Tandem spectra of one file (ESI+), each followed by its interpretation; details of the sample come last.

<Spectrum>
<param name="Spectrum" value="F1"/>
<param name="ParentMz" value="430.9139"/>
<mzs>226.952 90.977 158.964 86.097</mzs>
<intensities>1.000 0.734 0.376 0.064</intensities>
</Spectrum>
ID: Reads as inorganic or metal-containing ion. Observed at 6.3 min. Collision energy 30.

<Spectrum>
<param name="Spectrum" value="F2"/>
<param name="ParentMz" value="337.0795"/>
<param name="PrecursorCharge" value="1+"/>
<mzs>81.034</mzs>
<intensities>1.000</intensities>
<label>"C5H5O+"</label>
</Spectrum>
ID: Ion C11H18N2O8P+, likely [M+H]+ of C11H17N2O8P; structure open. Observed at 6.0 min. Collision energy 30.
Candidates for C11H17N2O8P [M+H]+, with the chance of each: COP(=O)(O)OCC1OC(n2cc(C)c(=O)[nH]c2=O)CC1O, p=0.10 | COC1CC(n2cc(C)c(=O)[nH]c2=O)OC1COP(=O)(O)O, p=0.10 | Cc1cn(C2CC(O)C(COCP(=O)(O)O)O2)c(=O)[nH]c1=O, p=0.03 | not listed, p=0.77

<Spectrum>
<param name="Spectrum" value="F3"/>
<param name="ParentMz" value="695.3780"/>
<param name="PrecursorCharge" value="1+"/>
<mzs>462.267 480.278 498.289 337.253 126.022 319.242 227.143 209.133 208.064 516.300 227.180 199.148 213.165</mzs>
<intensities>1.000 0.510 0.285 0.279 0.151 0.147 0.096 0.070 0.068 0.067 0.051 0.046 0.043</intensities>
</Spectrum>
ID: The ion is C32H59N2O12S+. Observed at 6.1 min. Collision energy 30.

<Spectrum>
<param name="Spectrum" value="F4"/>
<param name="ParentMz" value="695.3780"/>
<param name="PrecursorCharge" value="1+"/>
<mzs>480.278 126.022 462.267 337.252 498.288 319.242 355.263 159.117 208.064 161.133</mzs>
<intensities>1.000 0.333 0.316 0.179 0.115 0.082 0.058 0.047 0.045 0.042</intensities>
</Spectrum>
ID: Ion C32H59N2O12S+, likely [M+NH4]+ of C32H55NO12S; structure open. Observed at 6.0 min. Collision energy 30.

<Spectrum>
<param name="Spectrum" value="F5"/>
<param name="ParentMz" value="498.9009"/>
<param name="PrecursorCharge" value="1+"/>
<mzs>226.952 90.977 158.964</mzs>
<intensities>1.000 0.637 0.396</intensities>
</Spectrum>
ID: Probably not a sample metabolite as such: salt cluster ion, C7H3O10F6Na6+. Observed at 6.1 min. Collision energy 30.

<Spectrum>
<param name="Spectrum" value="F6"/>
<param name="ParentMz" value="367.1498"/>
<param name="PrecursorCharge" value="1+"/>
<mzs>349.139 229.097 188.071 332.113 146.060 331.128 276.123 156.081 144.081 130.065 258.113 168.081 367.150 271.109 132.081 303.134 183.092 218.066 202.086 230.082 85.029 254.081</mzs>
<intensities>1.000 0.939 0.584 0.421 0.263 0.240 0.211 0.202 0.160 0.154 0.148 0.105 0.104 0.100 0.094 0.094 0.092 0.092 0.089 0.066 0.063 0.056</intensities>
<label>"C17H21N2O6+ (loss of H2O)" "C13H13N2O2+" "C11H10NO2+" "C17H18NO6+ (loss of H2O + NH3)" "C9H8NO+" "C17H19N2O5+ (loss of 2 H2O)" "C15H18NO4+ (loss of C2H5NO3)" "C11H10N+" "C10H10N+" "C9H8N+" "C15H16NO3+" "C12H10N+" "C17H23N2O7+ precursor" "C15H15N2O3+ (loss of C2H8O4)" "C9H10N+" "C16H19N2O4+ (loss of CH2O2 + H2O)" "C12H11N2+" "C8H12NO6+" "C12H12NO2+" "" "C4H5O2+" "C15H12NO3+"</label>
</Spectrum>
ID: [M+H]+ of C17H22N2O7; probably 1-beta-D-Glucopyranosyl-L-tryptophan, NC(Cc1cn(C2OC(CO)C(O)C(O)C2O)c2ccccc12)C(=O)O or a near isomer. Observed at 6.2 min. Collision energy 30.
Candidates for C17H22N2O7 [M+H]+, with the chance of each: Tryptophan 2-C-mannoside, NC(Cc1c(C2OC(CO)C(O)C(O)C2O)[nH]c2ccccc12)C(=O)O, p=0.30 | 1-beta-D-Glucopyranosyl-L-tryptophan, NC(Cc1cn(C2OC(CO)C(O)C(O)C2O)c2ccccc12)C(=O)O, p=0.22 | O=C(O)C1Cc2c([nH]c3ccccc23)C(C(O)C(O)C(O)C(O)CO)N1, p=0.03 | not listed, p=0.45

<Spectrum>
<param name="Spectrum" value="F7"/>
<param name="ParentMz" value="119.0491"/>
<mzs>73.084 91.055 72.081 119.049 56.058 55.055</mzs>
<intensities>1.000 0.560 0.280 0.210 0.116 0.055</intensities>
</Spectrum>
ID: The ion is C8H7O+. Much of the strong signal is not assigned to this ion. The spectrum may be mixed. Observed at 6.0 min. Collision energy 30.

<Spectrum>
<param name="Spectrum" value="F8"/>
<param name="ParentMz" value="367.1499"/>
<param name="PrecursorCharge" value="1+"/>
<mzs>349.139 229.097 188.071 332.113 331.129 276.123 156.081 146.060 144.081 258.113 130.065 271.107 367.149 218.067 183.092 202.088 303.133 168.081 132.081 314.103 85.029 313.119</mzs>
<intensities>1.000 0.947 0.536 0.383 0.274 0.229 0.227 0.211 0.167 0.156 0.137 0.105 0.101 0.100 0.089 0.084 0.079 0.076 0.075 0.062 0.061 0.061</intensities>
<label>"C17H21N2O6+ (loss of H2O)" "C13H13N2O2+" "C11H10NO2+" "C17H18NO6+ (loss of H2O + NH3)" "C17H19N2O5+ (loss of 2 H2O)" "C15H18NO4+ (loss of C2H5NO3)" "C11H10N+" "C9H8NO+" "C10H10N+" "C15H16NO3+" "C9H8N+" "" "C17H23N2O7+ precursor" "C8H12NO6+" "C12H11N2+" "" "" "C12H10N+" "C9H10N+" "C17H16NO5+ (loss of 2 H2O + NH3)" "C4H5O2+" "C17H17N2O4+ (loss of 3 H2O)"</label>
</Spectrum>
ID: [M+H]+ of C17H22N2O7; probably 1-beta-D-Glucopyranosyl-L-tryptophan, NC(Cc1cn(C2OC(CO)C(O)C(O)C2O)c2ccccc12)C(=O)O or a near isomer. Observed at 6.1 min. Collision energy 30.
Candidates for C17H22N2O7 [M+H]+, with the chance of each: Tryptophan 2-C-mannoside, NC(Cc1c(C2OC(CO)C(O)C(O)C2O)[nH]c2ccccc12)C(=O)O, p=0.30 | 1-beta-D-Glucopyranosyl-L-tryptophan, NC(Cc1cn(C2OC(CO)C(O)C(O)C2O)c2ccccc12)C(=O)O, p=0.22 | O=C(O)C1Cc2c([nH]c3ccccc23)C(C(O)C(O)C(O)C(O)CO)N1, p=0.03 | not listed, p=0.45

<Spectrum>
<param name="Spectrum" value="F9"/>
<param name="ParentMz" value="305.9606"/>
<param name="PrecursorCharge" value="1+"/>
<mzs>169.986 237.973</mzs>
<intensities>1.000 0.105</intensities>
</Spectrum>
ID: Reads as inorganic or metal-containing ion. Observed at 6.3 min. Collision energy 30.

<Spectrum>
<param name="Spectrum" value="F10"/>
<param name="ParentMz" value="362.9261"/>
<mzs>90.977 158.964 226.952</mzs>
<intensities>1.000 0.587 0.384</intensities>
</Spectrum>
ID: Reads as inorganic or metal-containing ion. Observed at 6.1 min. Collision energy 30.

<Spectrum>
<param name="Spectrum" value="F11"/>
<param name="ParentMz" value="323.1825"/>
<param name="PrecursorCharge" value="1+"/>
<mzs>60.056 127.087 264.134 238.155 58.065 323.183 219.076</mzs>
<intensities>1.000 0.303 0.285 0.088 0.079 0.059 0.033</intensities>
<label>"" "C6H11N2O+" "C13H18N3O3+ (loss of CH5N3)" "C12H20N3O2+ (loss of C2H3N3O)" "C3H8N+" "C14H23N6O3+ precursor" ""</label>
</Spectrum>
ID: Best ion formula, uncertain: C14H23N6O3+. Observed at 6.0 min. Collision energy 30.

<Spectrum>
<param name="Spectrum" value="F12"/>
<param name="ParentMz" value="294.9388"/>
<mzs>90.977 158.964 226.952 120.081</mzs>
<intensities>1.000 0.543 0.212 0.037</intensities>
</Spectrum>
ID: Reads as inorganic or metal-containing ion. Observed at 6.1 min. Collision energy 30.

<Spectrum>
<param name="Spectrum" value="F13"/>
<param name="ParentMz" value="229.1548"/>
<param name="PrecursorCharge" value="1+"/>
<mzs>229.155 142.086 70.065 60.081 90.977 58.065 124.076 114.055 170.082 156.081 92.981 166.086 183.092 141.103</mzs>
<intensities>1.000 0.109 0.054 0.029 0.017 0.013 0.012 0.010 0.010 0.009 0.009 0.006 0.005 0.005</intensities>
<label>"C11H21N2O3+ precursor" "C7H12NO2+ (loss of C4H9NO)" "C4H8N+" "C3H10N+" "" "C3H8N+" "C7H10NO+" "C5H8NO2+" "C8H12NO3+ (loss of C3H9N)" "" "" "C9H12NO2+ (loss of C2H9NO)" "" "C7H13N2O+ (loss of C4H8O2)"</label>
</Spectrum>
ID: [M]+ of C11H21N2O3; best candidate, uncertain: Tmap, CC(C(=O)N1CCCC1C(=O)[O-])[N+](C)(C)C. Likely class: Carboxylic acids and derivatives. Observed at 6.3 min. Collision energy 30.
Candidates for C11H20N2O3 [M]+, with the chance of each: Tmap, CC(C(=O)N1CCCC1C(=O)[O-])[N+](C)(C)C, p=0.69 | not listed, p=0.31

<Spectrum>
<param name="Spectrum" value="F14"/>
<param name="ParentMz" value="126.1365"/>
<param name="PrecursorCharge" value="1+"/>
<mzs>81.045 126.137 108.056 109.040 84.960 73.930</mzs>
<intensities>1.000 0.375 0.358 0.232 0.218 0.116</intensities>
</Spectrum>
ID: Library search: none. Formula: undetermined. Observed at 5.9 min. Collision energy 30.

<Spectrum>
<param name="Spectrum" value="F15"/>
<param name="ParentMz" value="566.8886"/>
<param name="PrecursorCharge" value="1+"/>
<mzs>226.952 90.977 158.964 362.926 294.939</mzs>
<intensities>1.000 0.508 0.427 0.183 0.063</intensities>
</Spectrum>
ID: Reads as inorganic or metal-containing ion. Observed at 6.2 min. Collision energy 30.

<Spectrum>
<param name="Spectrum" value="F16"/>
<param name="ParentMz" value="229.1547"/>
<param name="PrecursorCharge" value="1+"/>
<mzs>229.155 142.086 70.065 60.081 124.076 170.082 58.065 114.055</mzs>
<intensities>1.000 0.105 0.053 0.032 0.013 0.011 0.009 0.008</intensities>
<label>"C11H21N2O3+ precursor" "C7H12NO2+ (loss of C4H9NO)" "C4H8N+ pyrrolinium (proline/pyrrolidine immonium)" "C3H10N+ protonated trimethylamine" "C7H10NO+" "C8H12NO3+ (loss of C3H9N)" "C3H8N+" "C5H8NO2+"</label>
</Spectrum>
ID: [M]+ of C11H21N2O3, probably Tmap, CC(C(=O)N1CCCC1C(=O)[O-])[N+](C)(C)C. Likely class: Carboxylic acids and derivatives. Observed at 6.1 min. Collision energy 30.
Candidates for C11H20N2O3 [M]+, with the chance of each: Tmap, CC(C(=O)N1CCCC1C(=O)[O-])[N+](C)(C)C, p=0.71 | not listed, p=0.29

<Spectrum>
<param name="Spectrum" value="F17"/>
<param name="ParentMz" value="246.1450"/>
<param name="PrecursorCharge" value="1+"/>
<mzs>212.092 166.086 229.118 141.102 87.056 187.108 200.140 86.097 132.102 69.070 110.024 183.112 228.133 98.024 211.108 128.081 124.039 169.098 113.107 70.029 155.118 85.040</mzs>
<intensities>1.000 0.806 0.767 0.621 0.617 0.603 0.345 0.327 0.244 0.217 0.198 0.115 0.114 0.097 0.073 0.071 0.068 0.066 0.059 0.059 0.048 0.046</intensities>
<label>"" "C9H12NO2+ (loss of CH8N2O2)" "C10H17N2O4+ (loss of NH3)" "C7H13N2O+" "C3H7N2O+" "C8H15N2O3+ (loss of C2H5NO)" "C9H18N3O2+ (loss of CH2O2)" "C5H12N+" "C6H14NO2+" "C5H9+" "C5H4NO2+" "C9H15N2O2+ (loss of CH5NO2)" "" "C4H4NO2+" "C10H15N2O3+ (loss of H2O + NH3)" "C5H10N3O+" "C6H6NO2+" "C8H13N2O2+ (loss of C2H7NO2)" "C6H13N2+" "C3H4NO+" "C8H15N2O+ (loss of C2H5NO3)" "C3H5N2O+"</label>
</Spectrum>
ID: Ion C10H20N3O4+, likely [M+H]+ of C10H19N3O4; structure open. Likely class: Carboxylic acids and derivatives. Observed at 6.3 min. Collision energy 30.
Candidates for C10H19N3O4 [M+H]+, with the chance of each: Asparaginyl-Isoleucine, CCC(C)C(NC(=O)C(N)CC(N)=O)C(=O)O, p=0.18 | Asn-Leu, CC(C)CC(NC(=O)C(N)CC(N)=O)C(=O)O, p=0.04 | not listed, p=0.78

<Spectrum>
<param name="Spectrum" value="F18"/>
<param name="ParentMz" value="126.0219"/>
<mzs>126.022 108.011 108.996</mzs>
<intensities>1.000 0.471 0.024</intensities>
<label>"C2H8NO3S+ precursor" "C2H6NO2S+ (loss of H2O)" "C2H5O3S+ (loss of NH3)"</label>
</Spectrum>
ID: [M+H]+ of C2H7NO3S; probably Taurine, NCCS(=O)(=O)O or a near isomer. Likely class: Organic sulfonic acids and derivatives. Observed at 6.2 min. Collision energy 30.
Candidates for C2H7NO3S [M+H]+, with the chance of each: Taurine, NCCS(=O)(=O)O, p=0.47 | not listed, p=0.53

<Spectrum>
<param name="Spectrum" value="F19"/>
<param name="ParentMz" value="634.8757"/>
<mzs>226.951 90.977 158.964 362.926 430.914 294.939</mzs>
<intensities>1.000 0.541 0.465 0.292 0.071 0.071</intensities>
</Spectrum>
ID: Reads as inorganic or metal-containing ion. Observed at 6.2 min. Collision energy 30.

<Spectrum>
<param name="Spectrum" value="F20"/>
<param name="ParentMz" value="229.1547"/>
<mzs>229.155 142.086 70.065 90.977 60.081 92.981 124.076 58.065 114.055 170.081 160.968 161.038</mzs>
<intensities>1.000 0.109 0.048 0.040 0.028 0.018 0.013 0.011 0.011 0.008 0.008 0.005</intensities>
<label>"C11H21N2O3+ precursor" "C7H12NO2+ (loss of C4H9NO)" "C4H8N+" "" "C3H10N+" "" "C7H10NO+" "C3H8N+" "C5H8NO2+" "C8H12NO3+ (loss of C3H9N)" "" ""</label>
</Spectrum>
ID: [M]+ of C11H21N2O3; best candidate, uncertain: Tmap, CC(C(=O)N1CCCC1C(=O)[O-])[N+](C)(C)C. Likely class: Carboxylic acids and derivatives. Observed at 6.2 min. Collision energy 30.
Candidates for C11H20N2O3 [M]+, with the chance of each: Tmap, CC(C(=O)N1CCCC1C(=O)[O-])[N+](C)(C)C, p=0.69 | not listed, p=0.31

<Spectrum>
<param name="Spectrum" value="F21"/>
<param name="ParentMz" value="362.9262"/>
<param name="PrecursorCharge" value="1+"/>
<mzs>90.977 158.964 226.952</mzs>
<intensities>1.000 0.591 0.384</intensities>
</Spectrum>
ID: Reads as inorganic or metal-containing ion. Observed at 6.3 min. Collision energy 30.

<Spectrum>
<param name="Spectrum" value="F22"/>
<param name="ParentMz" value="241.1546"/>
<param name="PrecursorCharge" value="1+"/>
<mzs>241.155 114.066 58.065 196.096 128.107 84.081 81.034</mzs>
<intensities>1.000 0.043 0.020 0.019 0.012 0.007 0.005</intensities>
<label>"C12H21N2O3+ precursor" "" "C3H8N+" "C10H14NO3+ (loss of C2H7N)" "C7H14NO+" "C5H10N+" "C5H5O+"</label>
</Spectrum>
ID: The ion is C12H21N2O3+. A better scan would help confirm this. Observed at 6.0 min. Collision energy 30.

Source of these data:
MS platform: Thermo Q Exactive HF hybrid Orbitrap
Run type: pooled QC
This injection: material: Feces; chromatography: HILIC; XBridge BEH Amide (100 x 2.1mm,2.5um)
Data set: Short-term alterations in dietary amino acids override host genetic susceptibility and reveal mechanisms of Salmonella Typhimurium small intestine colonization
